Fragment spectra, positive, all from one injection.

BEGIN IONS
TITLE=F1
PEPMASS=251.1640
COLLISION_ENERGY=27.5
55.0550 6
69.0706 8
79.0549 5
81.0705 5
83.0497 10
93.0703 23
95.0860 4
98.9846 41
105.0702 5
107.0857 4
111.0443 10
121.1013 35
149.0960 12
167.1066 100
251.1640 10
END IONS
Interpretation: C15H23O3+; most likely C15H22O3 as [M+H]+. No structure assigned.
Peak formulas, by exact mass: 55.0550 C4H7+; 69.0706 C5H9+; 79.0549 C6H7+; 81.0705 C6H9+; 83.0497 C5H7O+; 93.0703 C7H9+; 95.0860 C7H11+; 105.0702 C8H9+; 107.0857 C8H11+; 111.0443 C6H7O2+; 121.1013 C9H13+; 149.0960 C10H13O+; 167.1066 C10H15O2+; 251.1640 precursor

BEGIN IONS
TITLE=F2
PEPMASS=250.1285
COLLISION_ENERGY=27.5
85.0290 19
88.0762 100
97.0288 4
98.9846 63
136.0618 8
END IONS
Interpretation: C10H20NO6+; most likely C10H19NO6 as [M+H]+. No structure assigned.
Peak formulas, by exact mass: 85.0290 C4H5O2+; 88.0762 C4H10NO+; 97.0288 C5H5O2+
Ranked candidates for C10H19NO6 [M+H]+: 2-(hydroxymethyl)-6-morpholin-4-yloxane-3,4,5-triol, OCC1OC(N2CCOCC2)C(O)C(O)C1O (9%); N-[3,4,5-trihydroxy-6-(hydroxymethyl)oxan-2-yl]butanamide, CCCC(=O)NC1OC(CO)C(O)C(O)C1O (3%); other (88%)

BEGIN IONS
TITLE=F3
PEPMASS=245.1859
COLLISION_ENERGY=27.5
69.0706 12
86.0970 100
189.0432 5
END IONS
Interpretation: [M+H]+ of C12H24N2O3; a weak lead is H-Leu-Ile-OH, CCC(C)C(NC(=O)C(N)CC(C)C)C(=O)O or something close to it. Class: Carboxylic acids and derivatives.
Peak formulas, by exact mass: 69.0706 C5H9+; 86.0970 C5H12N+

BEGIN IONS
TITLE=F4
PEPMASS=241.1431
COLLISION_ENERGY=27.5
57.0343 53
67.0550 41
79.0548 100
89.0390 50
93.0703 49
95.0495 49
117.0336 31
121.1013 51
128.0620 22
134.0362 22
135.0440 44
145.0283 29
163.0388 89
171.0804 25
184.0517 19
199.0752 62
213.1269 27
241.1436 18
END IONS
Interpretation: Tentative composition C13H21O4+.
Peak formulas, by exact mass: 57.0343 C3H5O+; 67.0550 C5H7+; 79.0548 C6H7+; 89.0390 C7H5+; 93.0703 C7H9+; 95.0495 C6H7O+; 117.0336 C8H5O+; 121.1013 C9H13+; 128.0620 C10H8+•; 171.0804 C12H11O+; 241.1436 precursor

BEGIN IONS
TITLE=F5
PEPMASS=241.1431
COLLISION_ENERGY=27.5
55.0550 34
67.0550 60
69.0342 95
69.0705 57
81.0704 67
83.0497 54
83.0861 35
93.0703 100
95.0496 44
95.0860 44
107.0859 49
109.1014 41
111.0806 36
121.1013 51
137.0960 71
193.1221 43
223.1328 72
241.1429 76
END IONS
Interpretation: C13H21O4+; most likely C13H20O4 as [M+H]+. No structure assigned.
Peak formulas, by exact mass: 55.0550 C4H7+; 67.0550 C5H7+; 69.0342 C4H5O+; 69.0705 C5H9+; 81.0704 C6H9+; 83.0497 C5H7O+; 83.0861 C6H11+; 93.0703 C7H9+; 95.0496 C6H7O+; 95.0860 C7H11+; 107.0859 C8H11+; 109.1014 C8H13+; 111.0806 C7H11O+; 121.1013 C9H13+; 137.0960 C9H13O+; 193.1221 C12H17O2+; 223.1328 C13H19O3+; 241.1429 precursor

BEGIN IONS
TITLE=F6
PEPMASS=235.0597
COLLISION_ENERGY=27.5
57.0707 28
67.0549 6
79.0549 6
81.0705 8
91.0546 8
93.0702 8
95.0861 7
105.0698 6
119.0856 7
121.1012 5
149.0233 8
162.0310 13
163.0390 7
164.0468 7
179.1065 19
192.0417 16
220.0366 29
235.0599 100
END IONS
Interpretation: C12H11O5+; most likely C12H10O5 as [M+H]+. No structure assigned.
Peak formulas, by exact mass: 67.0549 C5H7+; 79.0549 C6H7+; 91.0546 C7H7+; 105.0698 C8H9+; 119.0856 C9H11+; 149.0233 C8H5O3+; 162.0310 C9H6O3+•; 163.0390 C9H7O3+; 164.0468 C9H8O3+•; 192.0417 C10H8O4+•; 220.0366 C11H8O5+•; 235.0599 precursor
Ranked candidates for C12H10O5 [M+H]+: 6,7-dimethoxy-2-oxochromene-8-carbaldehyde, COc1cc2ccc(=O)oc2c(C=O)c1OC (7%); 8-hydroxy-2,5-dimethoxynaphthalene-1,4-dione, COC1=CC(=O)c2c(OC)ccc(O)c2C1=O (3%); 5-hydroxy-2,3-dimethoxynaphthalene-1,4-dione, COC1=C(OC)C(=O)c2c(O)cccc2C1=O (3%); other (87%)

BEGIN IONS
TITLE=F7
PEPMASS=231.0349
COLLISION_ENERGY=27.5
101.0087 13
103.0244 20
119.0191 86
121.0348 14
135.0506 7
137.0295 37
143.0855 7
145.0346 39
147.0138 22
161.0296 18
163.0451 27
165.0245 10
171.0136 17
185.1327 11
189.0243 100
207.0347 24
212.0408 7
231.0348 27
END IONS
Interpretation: Neutral losses: C2H2O to 189.0243, C2H4O2 to 171.0136, C3H2O3 to 145.0346. No formula scored well. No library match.

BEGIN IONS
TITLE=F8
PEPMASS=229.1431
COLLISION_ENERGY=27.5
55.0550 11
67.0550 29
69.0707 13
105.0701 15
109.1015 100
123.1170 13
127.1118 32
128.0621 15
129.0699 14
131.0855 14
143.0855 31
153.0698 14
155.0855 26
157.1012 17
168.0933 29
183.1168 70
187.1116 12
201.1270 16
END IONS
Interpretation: C12H21O4+; most likely C12H20O4 as [M+H]+. No structure assigned.
Peak formulas, by exact mass: 55.0550 C4H7+; 67.0550 C5H7+; 69.0707 C5H9+; 105.0701 C8H9+; 109.1015 C8H13+; 123.1170 C9H15+; 127.1118 C8H15O+; 128.0621 C10H8+•; 129.0699 C10H9+; 131.0855 C10H11+; 143.0855 C11H11+; 157.1012 C12H13+

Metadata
Organism listed for the study: Oenanthe javanica
Instrument: Q Exactive
Study: Reference metabolome of Oenanthe javanica, several tissues, redundant spectra removed
